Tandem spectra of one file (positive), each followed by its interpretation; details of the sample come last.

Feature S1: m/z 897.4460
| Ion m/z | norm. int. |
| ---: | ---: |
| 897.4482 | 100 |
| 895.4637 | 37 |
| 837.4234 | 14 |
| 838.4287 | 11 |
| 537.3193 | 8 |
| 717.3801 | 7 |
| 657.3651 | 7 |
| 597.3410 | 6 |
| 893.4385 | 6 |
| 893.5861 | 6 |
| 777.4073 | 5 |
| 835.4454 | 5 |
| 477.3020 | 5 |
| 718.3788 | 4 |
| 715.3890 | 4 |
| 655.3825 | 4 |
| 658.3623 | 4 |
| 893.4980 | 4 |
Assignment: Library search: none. No formula scored well. Mass differences fit C2H4O2 to 837.4234, C6H12O6 to 717.3801. RT 6.5 min.

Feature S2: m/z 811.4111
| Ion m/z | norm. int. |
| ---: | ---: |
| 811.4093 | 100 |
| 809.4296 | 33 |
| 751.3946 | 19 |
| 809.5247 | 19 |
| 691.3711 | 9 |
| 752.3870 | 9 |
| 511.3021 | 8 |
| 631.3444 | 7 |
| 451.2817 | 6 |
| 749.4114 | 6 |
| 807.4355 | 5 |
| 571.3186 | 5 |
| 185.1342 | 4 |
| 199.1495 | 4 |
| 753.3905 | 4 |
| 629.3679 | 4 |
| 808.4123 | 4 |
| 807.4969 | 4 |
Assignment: Ion formula probably C41H63O16+. A better scan would help confirm this. RT 6.5 min.

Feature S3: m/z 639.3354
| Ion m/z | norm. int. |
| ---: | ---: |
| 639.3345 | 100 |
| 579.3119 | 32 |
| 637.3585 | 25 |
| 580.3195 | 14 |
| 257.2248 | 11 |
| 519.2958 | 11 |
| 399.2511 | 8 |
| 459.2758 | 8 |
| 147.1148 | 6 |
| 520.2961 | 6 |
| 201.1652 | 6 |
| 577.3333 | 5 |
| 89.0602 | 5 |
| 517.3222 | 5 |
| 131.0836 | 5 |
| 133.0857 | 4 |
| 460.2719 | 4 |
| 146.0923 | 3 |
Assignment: Ion formula probably C31H52NaO12+. A better scan would help confirm this. RT 6.5 min.
Peaks:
639.3345 C31H52NaO12+ (precursor)
580.3195 C29H49NaO10+•
579.3119 C29H48NaO10+ (C2H4O2 lost)
577.3333 C30H50NaO9+ (CH2O3 lost)
257.2248 C19H29+
133.0857 C6H13O3+
89.0602 C4H9O2+

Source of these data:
Organism or sample type: Homo sapiens
Mass spectrometer: maXis
Study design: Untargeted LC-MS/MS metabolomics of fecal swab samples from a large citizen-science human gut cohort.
Material: feces
Extract: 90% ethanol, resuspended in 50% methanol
Title: AmericanGut3K dataset
MassIVE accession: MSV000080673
